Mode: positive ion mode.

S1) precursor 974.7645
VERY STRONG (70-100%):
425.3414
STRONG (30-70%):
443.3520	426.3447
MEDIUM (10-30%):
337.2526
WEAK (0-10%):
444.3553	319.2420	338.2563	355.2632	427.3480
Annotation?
Tentatively CCCCCOC(=O)CCC(C)C1CCC2C3C(O)CC4CC(O)CCC4(C)C3CC(O)C12C or a related isomer (C29H50O5, [2M+NH4]+). This ion alone may not settle the call. Estimated probability 0.69. RT 16.7 min.
Assigned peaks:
  443.3520 C29H47O3+
  425.3414 C29H45O2+
  337.2526 C24H33O+
  319.2420 C24H31+

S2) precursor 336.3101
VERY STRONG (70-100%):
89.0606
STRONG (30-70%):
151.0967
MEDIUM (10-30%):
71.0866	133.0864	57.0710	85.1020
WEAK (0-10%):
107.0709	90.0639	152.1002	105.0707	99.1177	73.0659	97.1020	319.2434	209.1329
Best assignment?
Likely Triethylene Glycol Monododecyl Ether, CCCCCCCCCCCCOCCOCCOCCO or a close isomer (C18H38O4, [M+NH4]+). Estimated probability 0.78. RT 16.8 min.
Assigned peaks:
  151.0967 C6H15O4+ (C12H27N lost)
  107.0709 C4H11O3+
  85.1020 C6H13+
  71.0866 C5H11+
Possible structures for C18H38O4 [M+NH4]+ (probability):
  Triethylene Glycol Monododecyl Ether, CCCCCCCCCCCCOCCOCCOCCO 0.78
  2-[2-[2-(10-methylundecoxy)ethoxy]ethoxy]ethanol, CC(C)CCCCCCCCCOCCOCCOCCO 0.03
  something else 0.19

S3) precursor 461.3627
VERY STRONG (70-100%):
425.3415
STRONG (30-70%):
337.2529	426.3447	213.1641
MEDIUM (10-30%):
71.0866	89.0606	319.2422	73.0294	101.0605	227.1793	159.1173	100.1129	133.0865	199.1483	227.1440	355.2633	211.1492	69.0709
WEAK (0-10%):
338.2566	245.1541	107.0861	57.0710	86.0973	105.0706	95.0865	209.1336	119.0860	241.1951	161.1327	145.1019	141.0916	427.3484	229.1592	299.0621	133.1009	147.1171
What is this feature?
Likely CC(C)C(C)OC(=O)CCC(C)C1CCC2C3C(O)CC4CC(O)CCC4(C)C3CC(O)C12C or a close isomer (C29H50O5, [M+H-H2O]+). Estimated probability 0.76. RT 16.8 min.
Assigned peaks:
  425.3415 C29H45O2+ (2 H2O lost)
  245.1541 C16H21O2+
  241.1951 C18H25+
  229.1592 C16H21O+
  227.1793 C17H23+
  227.1440 C16H19O+
  213.1641 C16H21+
  211.1492 C16H19+
  209.1336 C16H17+
  199.1483 C15H19+
  161.1327 C12H17+
  159.1173 C12H15+
  147.1171 C11H15+
  145.1019 C11H13+
  141.0916 C8H13O2+
  133.1009 C10H13+
  119.0860 C9H11+
  107.0861 C8H11+
  105.0706 C8H9+
  101.0605 C5H9O2+
  95.0865 C7H11+
  73.0294 C3H5O2+
  71.0866 C5H11+
  69.0709 C5H9+
  57.0710 C4H9+
Possible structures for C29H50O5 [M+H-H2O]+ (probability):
  CC(C)C(C)OC(=O)CCC(C)C1CCC2C3C(O)CC4CC(O)CCC4(C)C3CC(O)C12C 0.14
  CCCCCOC(=O)CCC(C)C1CCC2C3C(O)CC4CC(O)CCC4(C)C3CC(O)C12C 0.09
  something else 0.77

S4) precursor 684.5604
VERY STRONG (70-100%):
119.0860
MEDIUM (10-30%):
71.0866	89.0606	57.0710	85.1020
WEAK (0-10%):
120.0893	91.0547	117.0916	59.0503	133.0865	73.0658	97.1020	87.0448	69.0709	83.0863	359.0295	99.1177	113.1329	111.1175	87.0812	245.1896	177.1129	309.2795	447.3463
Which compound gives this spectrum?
Likely formula C36H74O10 ([M+NH4]+, ion C36H78NO10+). Estimated probability 0.97. RT 16.8 min.
Assigned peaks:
  119.0860 C9H11+
  117.0916 C6H13O2+
  97.1020 C7H13+
  91.0547 C7H7+
  87.0448 C4H7O2+
  85.1020 C6H13+
  73.0658 C4H9O+
  71.0866 C5H11+
  59.0503 C3H7O+
Possible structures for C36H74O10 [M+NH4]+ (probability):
  CCCCCCCCCCCCOCC(C)OCC(C)OCC(C)OCC(C)OCC(C)OCC(C)OCCOCCOCCO 0.23
  CCCCCCCCCCCCCCCCCCOCCOCCOCCOCCOCCOCCOCCOCCOCCO 0.06
  CCCCCCCCCCCCCCOCC(C)OCC(C)OCC(C)OCC(C)OCCOCCOCCOCCOCCO 0.04
  something else 0.67

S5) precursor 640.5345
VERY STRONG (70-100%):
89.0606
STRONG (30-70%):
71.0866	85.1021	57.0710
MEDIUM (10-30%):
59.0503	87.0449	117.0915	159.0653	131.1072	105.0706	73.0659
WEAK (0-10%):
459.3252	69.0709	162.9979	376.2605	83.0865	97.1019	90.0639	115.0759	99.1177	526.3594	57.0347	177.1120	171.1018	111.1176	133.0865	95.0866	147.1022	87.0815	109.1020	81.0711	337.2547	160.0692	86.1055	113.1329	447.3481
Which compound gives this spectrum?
Likely formula C34H70O9 ([M+NH4]+, ion C34H74NO9+). Estimated probability 0.94. RT 16.8 min.
Assigned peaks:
  171.1018 C9H15O3+
  159.0653 C7H11O4+
  131.1072 C7H15O2+
  117.0915 C6H13O2+
  115.0759 C6H11O2+
  111.1176 C8H15+
  105.0706 C8H9+
  99.1177 C7H15+
  97.1019 C7H13+
  87.0449 C4H7O2+
  85.1021 C6H13+
  83.0865 C6H11+
  73.0659 C4H9O+
  71.0866 C5H11+
  69.0709 C5H9+
  59.0503 C3H7O+
Possible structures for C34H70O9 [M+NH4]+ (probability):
  CCCCCCCCCCCCCCCCCCOCCOCCOCCOCCOCCOCCOCCOCCO 0.07
  CCCCCCCCCCCCCOCC(C)OCC(C)OCC(C)OCC(C)OCC(C)OCCOCCOCCO 0.05
  CCCCCCCCCCCCCCOCC(C)OCC(C)OCC(C)OCC(C)OCCOCCOCCOCCO 0.04
  CCCCCCCCCCCCOCC(C)OCC(C)OCC(C)OCC(C)OCC(C)OCC(C)OCCOCCO 0.04
  something else 0.80

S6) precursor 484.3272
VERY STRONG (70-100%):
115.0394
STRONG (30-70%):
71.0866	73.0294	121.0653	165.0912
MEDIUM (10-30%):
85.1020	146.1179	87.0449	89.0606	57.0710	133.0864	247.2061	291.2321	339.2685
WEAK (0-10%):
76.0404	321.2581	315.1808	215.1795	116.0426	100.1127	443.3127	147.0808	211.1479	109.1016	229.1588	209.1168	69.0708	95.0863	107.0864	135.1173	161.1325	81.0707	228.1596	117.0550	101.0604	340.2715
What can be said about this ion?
Best ion formula, uncertain: C26H46NO7+. Estimated probability 0.79. RT 16.8 min.
Assigned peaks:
  339.2685 C24H35O+ (C2H11NO6 lost)
  321.2581 C24H33+ (C2H13NO7 lost)
  315.1808 C16H27O6+ (C10H19NO lost)
  291.2321 C19H31O2+ (C7H15NO5 lost)
  247.2061 C17H27O+
  229.1588 C16H21O+
  215.1795 C16H23+
  211.1479 C16H19+
  209.1168 C12H17O3+
  165.0912 C10H13O2+
  147.0808 C10H11O+
  121.0653 C8H9O+
  115.0394 C5H7O3+
  109.1016 C8H13+
  87.0449 C4H7O2+
  85.1020 C6H13+
  73.0294 C3H5O2+
  71.0866 C5H11+
  57.0710 C4H9+

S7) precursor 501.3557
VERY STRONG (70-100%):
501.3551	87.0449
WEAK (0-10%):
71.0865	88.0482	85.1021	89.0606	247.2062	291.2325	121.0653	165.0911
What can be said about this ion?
Tentatively CC(CCC(=O)OCC(C)(C)C)C1CCC2C3C(O)CC4CC(O)CCC4(C)C3CC(O)C12C or a related isomer (C29H50O5, [M+Na]+). This ion alone may not settle the call. Estimated probability 0.50. RT 16.8 min.
Assigned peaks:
  501.3551 C29H50NaO5+ precursor
  87.0449 C4H7O2+
  71.0865 C5H11+

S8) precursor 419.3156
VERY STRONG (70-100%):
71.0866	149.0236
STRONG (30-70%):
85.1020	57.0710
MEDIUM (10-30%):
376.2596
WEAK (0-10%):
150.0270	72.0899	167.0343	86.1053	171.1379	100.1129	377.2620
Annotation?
Best ion formula, uncertain: C26H43O4+. This spectrum alone may not be enough to confirm it. Estimated probability 0.68. RT 16.8 min.
Assigned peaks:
  167.0343 C8H7O4+
  149.0236 C8H5O3+
  85.1020 C6H13+
  71.0866 C5H11+

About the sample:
Species: Fusarium fujikuroi
Mass spectrometer: Q Exactive
Sample metadata: treatment: unconditioned medium control; medium: high-nitrogen ICI medium (60 mM NH4NO3); material: culture extract
Data set: Fusarium
Accession: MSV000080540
